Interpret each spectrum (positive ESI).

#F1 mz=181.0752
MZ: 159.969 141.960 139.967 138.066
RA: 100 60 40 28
Likely inorganic or metal-containing ion. This scan alone may not settle the call. It comes off at 1.0 min.

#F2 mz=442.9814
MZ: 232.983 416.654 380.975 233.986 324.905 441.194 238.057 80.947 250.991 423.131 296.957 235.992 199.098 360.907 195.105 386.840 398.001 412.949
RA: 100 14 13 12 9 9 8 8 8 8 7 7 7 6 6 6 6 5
Likely inorganic or metal-containing ion. This scan alone may not settle the call. It comes off at 2.4 min.

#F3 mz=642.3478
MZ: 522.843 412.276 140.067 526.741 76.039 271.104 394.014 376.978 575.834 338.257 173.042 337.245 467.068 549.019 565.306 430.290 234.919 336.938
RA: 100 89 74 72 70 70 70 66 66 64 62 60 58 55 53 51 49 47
Tentative composition C32H52NO12+. Much of the strong signal is not assigned to this ion. It comes off at 2.9 min.

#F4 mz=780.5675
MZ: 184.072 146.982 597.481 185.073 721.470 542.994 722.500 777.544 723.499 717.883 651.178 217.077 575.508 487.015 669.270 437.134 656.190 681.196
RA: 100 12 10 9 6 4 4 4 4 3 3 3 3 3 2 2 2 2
Tentative composition C43H84KNO6P+. This ion alone may not settle the call. It comes off at 5.2 min.

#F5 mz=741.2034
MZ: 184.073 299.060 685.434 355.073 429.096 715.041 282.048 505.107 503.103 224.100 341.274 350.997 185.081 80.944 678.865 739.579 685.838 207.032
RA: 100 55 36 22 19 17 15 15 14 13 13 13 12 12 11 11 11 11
Likely siloxane background ion. This scan alone may not settle the call. It comes off at 6.4 min.

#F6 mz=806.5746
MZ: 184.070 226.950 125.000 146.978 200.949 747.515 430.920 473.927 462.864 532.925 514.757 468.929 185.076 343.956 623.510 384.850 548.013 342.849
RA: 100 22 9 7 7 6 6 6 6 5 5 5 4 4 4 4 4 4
Likely the lipid PC 38:6 (C46H80NO8P, [M+H]+). It comes off at 7.5 min.
Annotated peaks: 125.000 C2H6O4P+; 184.070 C5H15NO4P+

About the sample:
Organism: Homo sapiens
Instrument: maXis
Preparation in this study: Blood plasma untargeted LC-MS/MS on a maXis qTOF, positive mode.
Time: 300 min after dosing
Material: blood plasma
Clinical group: before antibiotics
Method: LC-MS/MS positive mode maXis
Treatment: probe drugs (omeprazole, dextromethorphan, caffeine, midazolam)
Project: INN - Drug Metabolism Blood
Keywords: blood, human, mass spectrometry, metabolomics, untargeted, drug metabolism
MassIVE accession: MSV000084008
